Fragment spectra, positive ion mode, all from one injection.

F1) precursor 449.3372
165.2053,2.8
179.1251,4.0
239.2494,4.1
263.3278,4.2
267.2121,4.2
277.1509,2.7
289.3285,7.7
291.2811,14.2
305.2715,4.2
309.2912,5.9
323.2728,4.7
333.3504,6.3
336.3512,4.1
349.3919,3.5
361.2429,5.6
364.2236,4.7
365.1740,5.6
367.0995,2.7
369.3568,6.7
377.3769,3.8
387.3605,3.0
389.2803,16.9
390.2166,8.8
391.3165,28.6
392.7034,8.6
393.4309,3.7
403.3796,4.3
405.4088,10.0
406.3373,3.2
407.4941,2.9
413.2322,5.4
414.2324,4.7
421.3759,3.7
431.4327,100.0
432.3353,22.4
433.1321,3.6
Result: Tentative composition C26H45N2O4+. Elutes at 83.0 min.

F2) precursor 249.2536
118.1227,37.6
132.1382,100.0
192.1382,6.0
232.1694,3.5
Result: By mass alone: 132.1382 C7H18NO+, 118.1227 C6H16NO+. Elutes at 83.0 min.

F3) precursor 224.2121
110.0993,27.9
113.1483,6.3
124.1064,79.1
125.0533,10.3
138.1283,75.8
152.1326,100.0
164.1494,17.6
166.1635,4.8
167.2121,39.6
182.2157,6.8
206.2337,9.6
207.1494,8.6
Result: Composition C13H26N3+; not identified further. This scan alone may not settle the call. Much of the strong signal is not assigned to this ion. Elutes at 83.1 min.

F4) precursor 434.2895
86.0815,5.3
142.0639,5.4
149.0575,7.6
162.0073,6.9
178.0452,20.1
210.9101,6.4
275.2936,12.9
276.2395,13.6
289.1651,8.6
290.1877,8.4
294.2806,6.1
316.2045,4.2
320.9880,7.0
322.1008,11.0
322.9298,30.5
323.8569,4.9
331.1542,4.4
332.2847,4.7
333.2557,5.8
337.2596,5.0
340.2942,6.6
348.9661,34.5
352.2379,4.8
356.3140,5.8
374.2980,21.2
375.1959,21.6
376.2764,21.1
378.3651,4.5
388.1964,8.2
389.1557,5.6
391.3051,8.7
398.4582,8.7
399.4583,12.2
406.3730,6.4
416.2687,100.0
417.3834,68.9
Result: Tentative composition C25H40NO5+. This scan alone may not settle the call. Much of the strong signal is not assigned to this ion. Elutes at 83.3 min.

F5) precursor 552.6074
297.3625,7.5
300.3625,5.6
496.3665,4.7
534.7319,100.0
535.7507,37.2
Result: Likely inorganic or metal-containing ion. This scan alone may not settle the call. Confidence 0.68. Elutes at 83.3 min.

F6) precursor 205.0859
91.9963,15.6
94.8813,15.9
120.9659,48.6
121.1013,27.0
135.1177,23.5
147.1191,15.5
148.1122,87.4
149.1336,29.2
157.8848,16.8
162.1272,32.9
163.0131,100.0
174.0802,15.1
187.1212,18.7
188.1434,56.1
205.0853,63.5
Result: Not annotated. Elutes at 83.3 min.

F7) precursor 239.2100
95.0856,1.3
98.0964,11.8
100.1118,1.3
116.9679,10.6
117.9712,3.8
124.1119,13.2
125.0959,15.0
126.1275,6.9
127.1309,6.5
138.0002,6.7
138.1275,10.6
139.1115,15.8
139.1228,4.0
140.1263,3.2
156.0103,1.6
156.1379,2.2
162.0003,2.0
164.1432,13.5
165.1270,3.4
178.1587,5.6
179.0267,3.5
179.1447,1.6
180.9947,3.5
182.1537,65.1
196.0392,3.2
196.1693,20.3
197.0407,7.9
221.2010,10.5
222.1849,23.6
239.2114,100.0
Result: C14H27N2O+; most likely C14H26N2O as [M+H]+. No structure assigned. Confidence 0.70. Elutes at 83.4 min.
Fragment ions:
  98.0964: C6H12N+ (C8H15NO lost)
  124.1119: C8H14N+ (C6H13NO lost)
  125.0959: C8H13O+ (C6H14N2 lost)
  126.1275: C8H16N+ (C6H11NO lost)
  138.1275: C9H16N+ (C5H11NO lost)
  139.1115: C9H15O+ (C5H12N2 lost)
  139.1228: C8H15N2+ (C6H12O lost)
  164.1432: C11H18N+ (C3H9NO lost)
  165.1270: C11H17O+ (C3H10N2 lost)
  178.1587: C12H20N+ (C2H7NO lost)
  182.1537: C11H20NO+ (C3H7N lost)
  196.1693: C12H22NO+ (C2H5N lost)
  221.2010: C14H25N2+ (H2O lost)
  222.1849: C14H24NO+ (NH3 lost)
  239.2114: C14H27N2O+ precursor

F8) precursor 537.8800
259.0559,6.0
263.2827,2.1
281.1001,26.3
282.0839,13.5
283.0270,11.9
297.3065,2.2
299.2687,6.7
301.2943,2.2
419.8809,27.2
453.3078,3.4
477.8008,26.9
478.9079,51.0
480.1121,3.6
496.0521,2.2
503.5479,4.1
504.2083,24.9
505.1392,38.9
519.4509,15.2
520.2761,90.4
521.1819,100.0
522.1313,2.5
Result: Likely inorganic or metal-containing ion. This scan alone may not settle the call. Confidence 0.78. Elutes at 83.4 min.

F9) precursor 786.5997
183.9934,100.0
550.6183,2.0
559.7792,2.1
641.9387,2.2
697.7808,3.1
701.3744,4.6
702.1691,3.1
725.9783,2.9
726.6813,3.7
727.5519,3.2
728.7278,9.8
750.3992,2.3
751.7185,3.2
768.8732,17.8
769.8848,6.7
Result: Tentative composition C44H85NO8P+. Class: Glycerophospholipids. Confidence 0.61. Elutes at 83.5 min.

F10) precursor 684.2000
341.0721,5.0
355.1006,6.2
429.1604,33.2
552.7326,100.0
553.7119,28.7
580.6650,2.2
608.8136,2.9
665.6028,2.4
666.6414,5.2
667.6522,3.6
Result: Likely siloxane background ion. This scan alone may not settle the call. Confidence 0.93. Elutes at 83.5 min.

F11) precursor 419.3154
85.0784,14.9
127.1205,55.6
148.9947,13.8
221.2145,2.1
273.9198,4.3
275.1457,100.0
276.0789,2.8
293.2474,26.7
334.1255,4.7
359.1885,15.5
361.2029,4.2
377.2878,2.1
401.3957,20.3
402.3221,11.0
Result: Tentative composition C26H43O4+. This scan alone may not settle the call. Much of the strong signal is not assigned to this ion. Elutes at 83.7 min.

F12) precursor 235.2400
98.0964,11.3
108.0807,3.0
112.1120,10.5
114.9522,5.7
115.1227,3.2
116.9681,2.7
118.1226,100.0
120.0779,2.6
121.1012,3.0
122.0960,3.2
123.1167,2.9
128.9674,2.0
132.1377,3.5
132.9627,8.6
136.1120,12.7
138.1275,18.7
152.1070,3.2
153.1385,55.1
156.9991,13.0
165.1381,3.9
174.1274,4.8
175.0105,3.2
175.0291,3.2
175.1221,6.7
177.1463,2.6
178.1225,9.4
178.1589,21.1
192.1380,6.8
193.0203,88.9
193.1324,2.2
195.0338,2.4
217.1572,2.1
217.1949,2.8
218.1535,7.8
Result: Possibly a dimer of the ion at 118.1226. Elutes at 83.7 min.

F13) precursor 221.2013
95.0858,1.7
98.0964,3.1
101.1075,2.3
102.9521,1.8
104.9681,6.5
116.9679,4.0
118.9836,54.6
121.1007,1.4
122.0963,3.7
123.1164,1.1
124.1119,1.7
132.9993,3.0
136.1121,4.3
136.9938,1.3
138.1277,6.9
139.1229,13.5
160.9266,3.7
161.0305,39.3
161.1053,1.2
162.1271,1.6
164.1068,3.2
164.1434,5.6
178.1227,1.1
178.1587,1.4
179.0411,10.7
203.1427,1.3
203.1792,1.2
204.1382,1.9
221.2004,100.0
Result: Tentative composition C14H25N2+. Another ion of the same compound would help confirm this. Elutes at 83.8 min.

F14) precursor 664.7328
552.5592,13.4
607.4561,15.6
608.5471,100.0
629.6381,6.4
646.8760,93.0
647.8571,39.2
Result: Likely inorganic or metal-containing ion. Confidence 0.80. Elutes at 83.9 min.

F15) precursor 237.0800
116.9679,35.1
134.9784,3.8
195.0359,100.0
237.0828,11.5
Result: Reads as calcium adduct ion (CaC8H21O3S+). Confidence 0.93. Elutes at 84.0 min.

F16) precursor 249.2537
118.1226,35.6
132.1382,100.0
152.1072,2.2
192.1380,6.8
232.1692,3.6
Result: By mass alone: 132.1382 C7H18NO+, 118.1226 C6H16NO+. Elutes at 84.1 min.

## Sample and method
Organism or sample type: Homo sapiens
Mass spectrometer: LTQ Orbitrap Velos
Material: primary human airway epithelial cells
Treatment: mock infection
Method: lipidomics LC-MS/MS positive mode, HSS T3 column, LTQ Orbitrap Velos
Time: 36 h
Data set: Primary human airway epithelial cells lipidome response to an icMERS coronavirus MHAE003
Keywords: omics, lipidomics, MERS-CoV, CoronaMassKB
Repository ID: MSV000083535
